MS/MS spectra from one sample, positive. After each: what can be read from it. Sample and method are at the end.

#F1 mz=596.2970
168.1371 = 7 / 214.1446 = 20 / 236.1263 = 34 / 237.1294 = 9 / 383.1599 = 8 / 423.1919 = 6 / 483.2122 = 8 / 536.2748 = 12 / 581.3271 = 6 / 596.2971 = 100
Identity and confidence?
Losses from the precursor: C2H4O2 to 536.2748. RT = 6.1 min

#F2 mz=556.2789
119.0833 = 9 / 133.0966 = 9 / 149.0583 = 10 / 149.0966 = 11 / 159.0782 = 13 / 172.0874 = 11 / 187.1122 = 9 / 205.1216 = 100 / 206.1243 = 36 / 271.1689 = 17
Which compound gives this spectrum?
Fragments with one fitting formula: 149.0966 C10H13O+, 133.0966 C5H13N2O2+. RT = 6.3 min

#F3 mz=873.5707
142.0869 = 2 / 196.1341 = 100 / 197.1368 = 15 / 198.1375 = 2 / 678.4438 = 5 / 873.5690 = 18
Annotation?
Ion formula probably C46H77N6O10+. RT = 6.6 min.
Annotated peaks: 873.5690 C46H77N6O10+ (precursor); 196.1341 C11H18NO2+

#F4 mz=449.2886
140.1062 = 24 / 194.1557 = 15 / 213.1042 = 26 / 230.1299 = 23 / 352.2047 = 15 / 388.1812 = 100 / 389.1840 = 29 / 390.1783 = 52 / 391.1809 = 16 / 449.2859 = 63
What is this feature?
No confident match or formula. RT = 6.0 min

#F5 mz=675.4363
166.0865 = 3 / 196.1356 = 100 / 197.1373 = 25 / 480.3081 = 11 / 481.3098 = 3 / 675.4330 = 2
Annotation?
Ion formula probably C36H59N4O8+. Another ion of the same compound would help confirm this. Some main peaks are unassigned, so the spectrum may be mixed. RT = 6.4 min

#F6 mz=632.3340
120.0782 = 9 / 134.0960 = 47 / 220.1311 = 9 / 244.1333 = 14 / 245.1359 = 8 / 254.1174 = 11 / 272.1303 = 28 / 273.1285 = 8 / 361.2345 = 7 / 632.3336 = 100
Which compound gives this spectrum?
Fragments with one fitting formula: 134.0960 C9H12N+. RT = 6.0 min

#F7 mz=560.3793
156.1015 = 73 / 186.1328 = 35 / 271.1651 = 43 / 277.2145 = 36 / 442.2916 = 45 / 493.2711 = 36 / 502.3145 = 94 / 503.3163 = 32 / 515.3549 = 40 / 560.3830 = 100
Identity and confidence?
Ion formula probably C29H54NO9+. A better scan would help confirm this. RT = 6.6 min.
Annotated peaks: 560.3830 C29H54NO9+ (precursor); 515.3549 C28H51O8+ (CH3NO lost); 502.3145 C26H46O9+•; 442.2916 C24H42O7+•; 277.2145 C18H29O2+; 156.1015 C8H14NO2+

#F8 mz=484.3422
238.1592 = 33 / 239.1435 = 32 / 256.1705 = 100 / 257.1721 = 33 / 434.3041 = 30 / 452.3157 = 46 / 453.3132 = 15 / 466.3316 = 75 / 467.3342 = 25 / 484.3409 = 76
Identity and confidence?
Ion formula probably C30H46NO4+. RT = 6.4 min.
Annotated peaks: 484.3409 C30H46NO4+ (precursor); 466.3316 C30H44NO3+ (H2O lost); 452.3157 C29H42NO3+ (CH4O lost); 434.3041 C29H40NO2+ (CH6O2 lost); 256.1705 C17H22NO+; 239.1435 C17H19O+; 238.1592 C17H20N+

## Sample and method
Source: Cyanobacteria
Acquired on: maXis
Project: Cyanobacteria Plate 32 33 34
MassIVE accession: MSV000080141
